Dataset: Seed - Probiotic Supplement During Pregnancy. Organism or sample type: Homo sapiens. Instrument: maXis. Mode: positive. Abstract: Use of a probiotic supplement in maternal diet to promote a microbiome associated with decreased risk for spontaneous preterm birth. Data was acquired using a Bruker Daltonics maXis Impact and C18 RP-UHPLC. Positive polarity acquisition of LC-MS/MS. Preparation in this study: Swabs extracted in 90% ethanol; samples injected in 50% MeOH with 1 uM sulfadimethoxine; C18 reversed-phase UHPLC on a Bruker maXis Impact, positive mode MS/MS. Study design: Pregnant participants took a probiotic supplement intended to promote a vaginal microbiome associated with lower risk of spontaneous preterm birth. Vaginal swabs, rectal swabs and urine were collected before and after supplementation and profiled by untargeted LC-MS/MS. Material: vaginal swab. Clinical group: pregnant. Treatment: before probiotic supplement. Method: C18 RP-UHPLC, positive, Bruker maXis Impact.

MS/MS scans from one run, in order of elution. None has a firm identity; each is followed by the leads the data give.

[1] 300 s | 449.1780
97.068:1;131.000:2;160.990:2;185.116:2;233.074:4;257.098:2 <C10H18NaO6+ loss of C11H12O3>;271.206:2;333.095:19 <C15H18NaO7+ loss of C6H12O2>;334.096:5;335.102:1;439.922:2;447.238:5;447.266:5;449.177:100 <precursor>
Assignment: Best ion formula, uncertain: C21H30NaO9+. This scan alone may not settle the call.

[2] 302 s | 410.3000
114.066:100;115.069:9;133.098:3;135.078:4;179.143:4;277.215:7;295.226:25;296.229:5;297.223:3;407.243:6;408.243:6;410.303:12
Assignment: Ranked ion formulas (unconfirmed): C22H40N3O4+ (71% of fragment height). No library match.

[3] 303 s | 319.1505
182.128:6;197.113:34 <C9H18NaO3+ loss of C7H6O2>;205.000:5;319.151:100 <precursor>
Assignment: Best ion formula, uncertain: C16H24NaO5+.

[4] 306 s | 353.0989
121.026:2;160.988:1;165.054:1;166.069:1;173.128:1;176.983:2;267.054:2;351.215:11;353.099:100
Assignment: Best ion formula, uncertain: C18H18NaO6+. This scan alone may not settle the call.

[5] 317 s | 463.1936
97.062:1 <C4H10NaO+>;101.061:1 <C5H9O2+>;177.129:1 <C12H17O+>;233.078:4 <C11H14NaO4+>;234.083:2;271.112:2 <C11H20NaO6+ loss of C11H12O3>;347.110:22 <C16H20NaO7+ loss of C6H12O2>;348.110:2;461.211:2;461.267:2;461.297:2;463.193:100 <precursor>
Assignment: C22H32NaO9+; most likely C22H32O9 as [M+Na]+. No structure assigned.

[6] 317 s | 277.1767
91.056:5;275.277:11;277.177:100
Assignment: Best ion formula, uncertain: C15H26NaO3+. This scan alone may not settle the call.

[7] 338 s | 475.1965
105.034:28 <C7H5O+>;149.023:14 <C8H5O3+>;149.059:100 <C9H9O2+>;150.060:18;161.033:10;163.072:12;257.096:20 <C19H13O+>;261.106:5;355.168:25;361.126:6 <C19H21O7+ loss of C6H10O2>;362.126:7;415.181:10 <C23H27O7+ loss of C2H4O2>;429.337:5;473.256:5;473.292:6
Assignment: C25H31O9+; most likely C25H30O9 as [M+H]+. No structure assigned. Likely class: Benzene and substituted derivatives. This ion alone may not settle the call.

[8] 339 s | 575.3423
83.085:10 <C6H11+>;97.098:10;107.084:5 <C8H11+>;109.100:5 <C8H13+>;111.077:4;125.095:59 <C8H13O+>;126.098:9;135.078:4;143.105:17;153.089:9;155.108:5 <C9H15O2+>;171.101:100 <C9H15O3+>;172.104:6;189.111:28 <C9H17O4+>;227.128:72 <C12H19O4+>;228.129:14;245.137:36 <C12H21O5+>;259.166:5;277.180:8 <C17H25O3+>;295.193:11 <C17H27O4+>;313.199:4;337.104:7;369.228:38 <C20H33O6+>;370.233:10;387.239:51 <C20H35O7+ loss of C9H16O4>;388.241:18;397.219:16 <C21H33O7+ loss of C8H18O4>;398.227:6;399.234:4;415.233:26 <C21H35O8+ loss of C8H16O3>;416.236:6;539.319:25 <C29H47O9+ loss of 2 H2O>;540.318:5;557.328:23 <C29H49O10+ loss of H2O>;558.331:6;573.338:4
Assignment: Best ion formula, uncertain: C29H51O11+.

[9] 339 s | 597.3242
125.099:6;171.100:6;211.096:12;227.127:7;285.123:4;335.183:3;351.179:5;387.236:4;409.219:35;410.223:8;437.218:13 <C21H34NaO8+ loss of C8H16O3>;438.219:8;595.344:18;597.326:100 <precursor>
Assignment: Best ion formula, uncertain: C29H50NaO11+.

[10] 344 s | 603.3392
97.100:13 <C7H13+>;107.085:3;117.071:1;125.095:31 <C8H13O+>;126.100:2;135.079:2;153.090:13 <C9H13O2+>;154.094:3;171.101:47 <C9H15O3+>;172.104:7;189.110:12 <C9H17O4+>;227.127:100 <C12H19O4+>;228.131:12;229.133:2;245.137:14 <C12H21O5+>;246.140:2;305.173:4 <C18H25O4+>;323.187:2;365.140:2;379.209:11 <C21H31O6+>;380.215:3;397.221:53 <C21H33O7+>;398.224:11;399.232:3;415.231:55 <C21H35O8+ loss of C9H16O4>;416.234:11;417.239:2;437.193:2;549.305:7 <C30H45O9+ loss of 3 H2O>;550.315:3;567.315:13 <C30H47O10+ loss of 2 H2O>;568.321:6;585.325:18 <C30H49O11+ loss of H2O>;586.330:3;587.332:1;601.679:2
Assignment: Best ion formula, uncertain: C30H51O12+.

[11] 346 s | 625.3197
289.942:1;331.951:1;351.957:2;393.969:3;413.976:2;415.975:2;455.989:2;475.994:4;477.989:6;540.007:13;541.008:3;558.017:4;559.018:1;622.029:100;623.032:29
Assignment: Best ion formula, uncertain: C30H50NaO12+. This ion alone may not settle the call. Some main peaks are unassigned, so the spectrum may be mixed.

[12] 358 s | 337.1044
77.038:2;105.032:41;106.035:6;107.038:1;117.001:1;147.980:1;149.059:18;150.062:3;151.061:1;160.990:15;161.994:4;162.999:1;164.983:1;179.001:10;180.005:3;180.997:1;182.995:1;185.015:1;195.015:1;197.011:6;198.014:2;201.005:1;211.034:2 <C11H8NaO3+ loss of C7H10O2>;215.021:2;229.046:1;249.041:1;250.047:1;251.038:1;267.052:2;337.104:100 <precursor>
Assignment: Likely Diethylene glycol dibenzoate, O=C(OCCOCCOC(=O)c1ccccc1)c1ccccc1 (C18H18O5, [M+Na]+). Likely class: Benzene and substituted derivatives.
Structure candidates for C18H18O5 [M+Na]+, most likely first: Diethylene glycol dibenzoate, O=C(OCCOCCOC(=O)c1ccccc1)c1ccccc1 0.86; not listed 0.14

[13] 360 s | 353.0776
77.041:4;105.033:66 <C7H5O+ benzoyl>;106.036:9;149.058:100 <C9H9O2+ (piece *CCOC(=O)c1ccccc1)>;150.063:18;160.991:36;179.002:20;197.012:16;209.154:3;215.023:7;249.041:8;250.043:4;267.050:5;293.072:9;311.081:9;351.120:4
Assignment: Likely Diethylene glycol dibenzoate, O=C(OCCOCCOC(=O)c1ccccc1)c1ccccc1 (C18H18O5, [M+K]+). Likely class: Benzene and substituted derivatives.
Structure candidates for C18H18O5 [M+K]+, most likely first: Diethylene glycol dibenzoate, O=C(OCCOCCOC(=O)c1ccccc1)c1ccccc1 0.87; not listed 0.13

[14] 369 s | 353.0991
221.118:2;233.077:100 <C11H14NaO4+ loss of C7H4O2>;234.080:10;319.196:2;337.206:10;353.099:3 <precursor>
Assignment: C18H18NaO6+; most likely C18H18O6 as [M+Na]+. No structure assigned.
Structure candidates for C18H18O6 [M+Na]+, most likely first: 4-(2-hydroxybenzoyl)oxybutyl 2-hydroxybenzoate, O=C(OCCCCOC(=O)c1ccccc1O)c1ccccc1O (in silico) 0.07; 3-(2-hydroxybenzoyl)oxybutyl 2-hydroxybenzoate, CC(CCOC(=O)c1ccccc1O)OC(=O)c1ccccc1O 0.05; not listed 0.88

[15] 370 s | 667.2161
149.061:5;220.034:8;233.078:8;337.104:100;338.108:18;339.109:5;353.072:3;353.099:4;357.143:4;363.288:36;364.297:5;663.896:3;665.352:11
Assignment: Ranked ion formulas (unconfirmed): C31H40O14P+ (88% of fragment height). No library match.

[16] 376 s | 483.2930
97.063:4 <C4H10NaO+>;125.098:3;231.053:5 <C9H11O7+>;253.140:100 <C12H22NaO4+>;254.142:12;351.129:4;387.162:4;401.307:4;427.300:6 <C22H44NaO6+ loss of C2O2>;429.293:4;443.173:9;461.191:11
Assignment: Best ion formula, uncertain: C24H44NaO8+.
